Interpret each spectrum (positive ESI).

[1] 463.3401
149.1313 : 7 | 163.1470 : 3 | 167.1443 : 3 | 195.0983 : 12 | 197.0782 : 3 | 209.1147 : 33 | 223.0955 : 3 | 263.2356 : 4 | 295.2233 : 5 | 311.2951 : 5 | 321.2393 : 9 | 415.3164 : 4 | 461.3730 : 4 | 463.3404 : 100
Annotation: Best ion formula, uncertain: C26H48NaO5+. Estimated probability 0.51. Retention time: 318 s.
Peaks:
195.0983 C9H16NaO3+
197.0782 C8H14NaO4+
209.1147 C10H18NaO3+
295.2233 C16H32NaO3+ (loss of C10H16O2)
311.2951 C20H39O2+ (loss of C6H9NaO3)
321.2393 C18H34NaO3+ (loss of C8H14O2)
415.3164 C25H44NaO3+ (loss of CH4O2)
463.3404 C26H48NaO5+ (precursor)

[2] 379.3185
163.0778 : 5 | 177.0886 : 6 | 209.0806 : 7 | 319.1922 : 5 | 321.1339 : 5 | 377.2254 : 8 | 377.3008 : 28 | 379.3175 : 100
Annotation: Ion formula C22H44NaO3+; adduct and structure open. This ion alone may not settle the call. Retention time: 315 s.

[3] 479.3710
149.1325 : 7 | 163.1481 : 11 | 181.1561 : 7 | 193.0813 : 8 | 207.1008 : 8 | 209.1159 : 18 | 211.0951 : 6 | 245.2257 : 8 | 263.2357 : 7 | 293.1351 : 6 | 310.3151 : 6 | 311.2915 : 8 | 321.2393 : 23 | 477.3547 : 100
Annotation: By mass alone: 163.1481 C12H19+, 149.1325 C11H17+. Formula: undetermined. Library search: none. Retention time: 316 s.

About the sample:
Acquired on: maXis
Run details: material: synthetic acyl ester mixture with fatty acid C18:0; method: LC-MS/MS, maXis Q-ToF, positive mode; run type: standard
Project: Synthetic mixtures of acyl esters
Repository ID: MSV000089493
